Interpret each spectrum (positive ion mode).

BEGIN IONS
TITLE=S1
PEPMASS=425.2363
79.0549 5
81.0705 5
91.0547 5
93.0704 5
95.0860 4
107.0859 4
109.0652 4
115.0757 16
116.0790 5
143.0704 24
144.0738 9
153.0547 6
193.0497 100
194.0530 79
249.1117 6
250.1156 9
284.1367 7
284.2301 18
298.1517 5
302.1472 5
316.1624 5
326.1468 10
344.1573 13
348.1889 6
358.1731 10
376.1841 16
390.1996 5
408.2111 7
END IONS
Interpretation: Ion C22H34NO7+, likely [M+NH4]+ of C22H30O7; structure open. What was isolated is the M+1 isotope of that ion. (p = 0.85). tR 543 s.

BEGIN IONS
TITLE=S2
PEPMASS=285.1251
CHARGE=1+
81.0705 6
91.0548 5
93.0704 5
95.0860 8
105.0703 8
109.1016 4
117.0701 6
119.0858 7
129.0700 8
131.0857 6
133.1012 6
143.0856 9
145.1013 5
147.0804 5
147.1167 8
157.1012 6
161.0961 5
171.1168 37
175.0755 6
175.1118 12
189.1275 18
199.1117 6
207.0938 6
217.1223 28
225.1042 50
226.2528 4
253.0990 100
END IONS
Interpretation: Mass differences fit CH4O to 253.0990, C2H4O2 to 225.1042. Fragment formulas: 253.0990 C14H18ClO2+, 225.1042 C13H18ClO+, 217.1223 C14H17O2+, 189.1275 C13H17O+, 175.1118 C12H15O+, 171.1168 C13H15+. Best ion formula, uncertain: C15H22ClO3+. (p = 0.64). tR 573 s.

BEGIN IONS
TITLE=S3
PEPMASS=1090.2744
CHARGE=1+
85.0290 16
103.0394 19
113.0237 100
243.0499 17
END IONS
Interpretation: By mass alone: 113.0237 C5H5O3+, 103.0394 C4H7O3+, 85.0290 C4H5O2+. No formula scored well. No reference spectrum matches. tR 556 s.

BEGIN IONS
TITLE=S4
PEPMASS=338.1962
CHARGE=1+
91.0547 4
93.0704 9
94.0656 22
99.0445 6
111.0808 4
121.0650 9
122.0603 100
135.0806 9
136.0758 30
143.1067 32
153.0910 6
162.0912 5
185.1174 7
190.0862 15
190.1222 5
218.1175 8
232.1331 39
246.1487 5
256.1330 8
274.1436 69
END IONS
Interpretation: Assigned ions: 274.1436 C16H20NO3+, 232.1331 C14H18NO2+, 122.0603 C7H8NO+. Ion C18H28NO5+, likely [M+H]+ of C18H27NO5; structure open. (p = 0.79). tR 560 s.

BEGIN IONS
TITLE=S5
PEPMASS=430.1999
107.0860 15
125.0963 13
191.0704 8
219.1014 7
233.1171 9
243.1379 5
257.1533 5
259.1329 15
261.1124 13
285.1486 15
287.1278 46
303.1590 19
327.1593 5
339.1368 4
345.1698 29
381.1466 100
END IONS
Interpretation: Main product ions: 381.1466 C20H26ClO5+, 303.1590 C18H23O4+, 285.1486 C18H21O3+. Best ion formula, uncertain: C21H33ClNO6+. (p = 0.59). tR 545 s.

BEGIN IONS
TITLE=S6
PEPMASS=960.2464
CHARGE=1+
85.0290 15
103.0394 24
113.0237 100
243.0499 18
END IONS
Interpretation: Assigned ions: 243.0499 C10H11O7+, 113.0237 C5H5O3+, 103.0394 C4H7O3+, 85.0290 C4H5O2+. Best ion formula, uncertain: C36H50NO29+. (p = 0.64). tR 531 s.
Candidates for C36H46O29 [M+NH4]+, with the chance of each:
- COC(=O)CC(OC(=O)CC(OC(=O)CC(O)C(=O)OC(CC(=O)OC(CC(=O)OC)C(=O)OC)C(=O)OC(CC(=O)OC)C(=O)OC)C(=O)OC(CC(=O)OC)C(=O)OC)C(=O)OC (0.30)
- none of these (0.70)

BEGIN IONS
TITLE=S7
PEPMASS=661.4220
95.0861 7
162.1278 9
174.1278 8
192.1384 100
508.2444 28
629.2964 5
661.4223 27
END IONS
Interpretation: By mass alone: 174.1278 C12H16N+, 162.1278 C11H16N+, 95.0861 C7H11+. Tentative formulas, best first: C40H57N2O6+ 0.12. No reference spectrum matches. tR 544 s.

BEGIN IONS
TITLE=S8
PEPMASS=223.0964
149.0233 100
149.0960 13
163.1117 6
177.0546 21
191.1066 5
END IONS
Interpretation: Mass differences fit C2H6O to 177.0546, C2H2O3 to 149.0960. Main product ions: 177.0546 C10H9O3+, 149.0960 C10H13O+, 149.0233 C8H5O3+. Tentatively Diethyl phthalate, CCOC(=O)c1ccccc1C(=O)OCC or a related isomer (C12H14O4, [M+H]+). (p = 0.60). tR 534 s.
Candidates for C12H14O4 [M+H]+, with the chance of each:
- Diethyl phthalate, CCOC(=O)c1ccccc1C(=O)OCC (0.46)
- none of these (0.54)

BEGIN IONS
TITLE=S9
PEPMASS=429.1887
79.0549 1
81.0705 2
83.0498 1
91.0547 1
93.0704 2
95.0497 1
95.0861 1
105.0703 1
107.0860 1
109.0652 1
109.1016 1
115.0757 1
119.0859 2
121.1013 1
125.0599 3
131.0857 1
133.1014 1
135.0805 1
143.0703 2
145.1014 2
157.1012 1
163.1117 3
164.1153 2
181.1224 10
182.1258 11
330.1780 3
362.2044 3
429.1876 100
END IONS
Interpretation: Best ion formula, uncertain: C22H30NaO7+. Another ion of the same compound would help confirm this. (p = 0.81). tR 545 s.

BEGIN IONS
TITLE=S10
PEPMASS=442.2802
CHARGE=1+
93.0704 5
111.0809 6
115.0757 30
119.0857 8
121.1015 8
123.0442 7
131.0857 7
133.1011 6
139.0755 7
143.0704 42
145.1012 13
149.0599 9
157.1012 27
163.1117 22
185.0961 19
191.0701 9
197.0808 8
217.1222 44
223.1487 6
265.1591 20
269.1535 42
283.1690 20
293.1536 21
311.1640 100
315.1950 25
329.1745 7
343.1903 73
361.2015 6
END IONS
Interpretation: Fragment formulas: 343.1903 C21H27O4+, 311.1640 C20H23O3+, 217.1222 C14H17O2+. Ion C23H40NO7+, likely [M+NH4]+ of C23H36O7; structure open. (p = 0.82). tR 563 s.

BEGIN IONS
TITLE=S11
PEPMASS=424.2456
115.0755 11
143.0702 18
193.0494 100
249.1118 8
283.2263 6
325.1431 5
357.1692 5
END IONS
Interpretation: Best ion formula, uncertain: C24H35NNaO4+. Another ion of the same compound would help confirm this. (p = 0.64). tR 535 s.

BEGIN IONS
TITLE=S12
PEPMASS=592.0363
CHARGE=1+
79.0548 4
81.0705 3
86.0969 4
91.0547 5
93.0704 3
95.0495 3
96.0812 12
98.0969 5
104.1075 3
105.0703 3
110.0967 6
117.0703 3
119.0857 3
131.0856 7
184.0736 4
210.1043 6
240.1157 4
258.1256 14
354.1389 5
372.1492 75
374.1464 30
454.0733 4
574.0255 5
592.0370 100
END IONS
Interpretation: By mass alone: 131.0856 C10H11+, 110.0967 C7H12N+, 96.0812 C6H10N+. No formula scored well. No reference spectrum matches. tR 536 s.

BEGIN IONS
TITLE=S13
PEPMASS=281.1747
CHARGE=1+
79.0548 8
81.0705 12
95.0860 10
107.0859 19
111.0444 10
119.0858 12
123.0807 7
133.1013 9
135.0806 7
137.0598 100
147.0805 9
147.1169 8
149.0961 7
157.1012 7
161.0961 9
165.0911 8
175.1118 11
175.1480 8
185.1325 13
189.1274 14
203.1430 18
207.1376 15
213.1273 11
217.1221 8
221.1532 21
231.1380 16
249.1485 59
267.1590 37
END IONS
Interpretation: Mass differences fit CH4O to 249.1485, C2H4O2 to 221.1532. Assigned ions: 267.1590 C15H23O4+, 249.1485 C15H21O3+, 137.0598 C8H9O2+. Ion C16H25O4+, likely [M+H]+ of C16H24O4; structure open. (p = 0.90). tR 548 s.

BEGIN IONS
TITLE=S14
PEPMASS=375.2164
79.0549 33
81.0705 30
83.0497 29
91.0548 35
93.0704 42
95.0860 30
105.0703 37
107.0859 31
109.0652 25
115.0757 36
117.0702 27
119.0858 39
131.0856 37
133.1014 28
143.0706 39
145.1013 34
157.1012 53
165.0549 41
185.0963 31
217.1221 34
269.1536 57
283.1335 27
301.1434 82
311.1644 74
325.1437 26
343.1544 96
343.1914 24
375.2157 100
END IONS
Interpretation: Mass differences fit CH4O to 343.1914. Fragment formulas: 311.1644 C20H23O3+, 301.1434 C18H21O4+, 269.1536 C18H21O2+. The ion is C22H31O5+. (p = 1.00). tR 549 s.

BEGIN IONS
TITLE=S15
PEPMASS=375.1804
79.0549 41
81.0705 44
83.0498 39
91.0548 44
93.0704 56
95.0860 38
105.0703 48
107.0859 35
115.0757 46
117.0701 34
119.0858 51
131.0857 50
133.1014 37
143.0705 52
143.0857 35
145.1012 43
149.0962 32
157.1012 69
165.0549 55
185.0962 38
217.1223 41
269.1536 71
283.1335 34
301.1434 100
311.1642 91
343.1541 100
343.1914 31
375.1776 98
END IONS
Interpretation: Mass differences fit CH4O to 343.1541, CH2O2 + H2O to 311.1642. Tentative formulas, best first: C21H27O6+ 0.87. Under C21H27O6+: main product ions: 343.1541 C20H23O5+, 301.1434 C18H21O4+. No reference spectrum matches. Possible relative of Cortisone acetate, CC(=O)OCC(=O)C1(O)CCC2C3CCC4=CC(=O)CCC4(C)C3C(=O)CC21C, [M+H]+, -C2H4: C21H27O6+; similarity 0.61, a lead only. tR 549 s.

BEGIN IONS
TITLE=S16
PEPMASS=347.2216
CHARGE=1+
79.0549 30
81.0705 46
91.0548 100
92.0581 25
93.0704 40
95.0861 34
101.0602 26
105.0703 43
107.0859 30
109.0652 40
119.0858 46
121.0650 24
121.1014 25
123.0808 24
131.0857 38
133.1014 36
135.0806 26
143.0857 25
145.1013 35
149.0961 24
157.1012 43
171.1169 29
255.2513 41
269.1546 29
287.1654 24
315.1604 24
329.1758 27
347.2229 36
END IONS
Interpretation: Fragments: 119.0858 C9H11+, 91.0548 C7H7+, 81.0705 C6H9+. Ion C21H31O4+, likely [M+H]+ of C21H30O4; structure open. (p = 0.72). tR 551 s.

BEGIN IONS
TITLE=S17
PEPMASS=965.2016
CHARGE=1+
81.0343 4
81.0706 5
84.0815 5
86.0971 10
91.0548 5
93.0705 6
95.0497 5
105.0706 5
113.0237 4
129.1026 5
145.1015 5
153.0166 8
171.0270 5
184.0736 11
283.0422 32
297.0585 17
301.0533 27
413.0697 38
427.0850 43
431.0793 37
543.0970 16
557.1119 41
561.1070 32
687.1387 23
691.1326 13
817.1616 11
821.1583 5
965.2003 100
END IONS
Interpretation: By mass alone: 95.0497 C6H7O+, 93.0705 C7H9+, 91.0548 C7H7+. No formula scored well. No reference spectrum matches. tR 531 s.

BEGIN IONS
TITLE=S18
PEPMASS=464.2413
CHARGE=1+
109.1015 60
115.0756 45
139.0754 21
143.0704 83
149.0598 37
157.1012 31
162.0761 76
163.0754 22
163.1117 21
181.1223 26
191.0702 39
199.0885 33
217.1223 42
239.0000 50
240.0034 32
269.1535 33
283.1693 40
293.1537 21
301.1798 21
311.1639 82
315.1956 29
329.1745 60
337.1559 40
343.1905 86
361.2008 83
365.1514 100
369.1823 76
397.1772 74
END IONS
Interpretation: By mass alone: 162.0761 C6H12NO4+, 143.0704 C7H11O3+, 109.1015 C8H13+. Tentative formulas, best first: C21H39NO8P+ 0.29. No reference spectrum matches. tR 570 s.

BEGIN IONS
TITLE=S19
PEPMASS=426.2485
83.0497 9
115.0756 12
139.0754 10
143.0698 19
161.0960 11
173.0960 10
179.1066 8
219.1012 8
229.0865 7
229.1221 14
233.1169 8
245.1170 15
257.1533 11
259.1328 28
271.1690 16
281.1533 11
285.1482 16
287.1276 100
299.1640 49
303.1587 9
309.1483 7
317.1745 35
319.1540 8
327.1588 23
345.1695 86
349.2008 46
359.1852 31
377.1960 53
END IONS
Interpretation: Fragments: 377.1960 C21H29O6+, 359.1852 C21H27O5+, 349.2008 C20H29O5+, 345.1695 C20H25O5+, 317.1745 C19H25O4+, 299.1640 C19H23O3+. Ion C22H36NO7+, likely [M+NH4]+ of C22H32O7; structure open. (p = 0.99). tR 554 s.

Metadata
Study organism: Lingulodinium
Mass spectrometer: Q Exactive
This injection: setting: coastal pier, red tide bloom; method: positive mode; material: seawater dissolved organic matter (PPL extracted)
Title: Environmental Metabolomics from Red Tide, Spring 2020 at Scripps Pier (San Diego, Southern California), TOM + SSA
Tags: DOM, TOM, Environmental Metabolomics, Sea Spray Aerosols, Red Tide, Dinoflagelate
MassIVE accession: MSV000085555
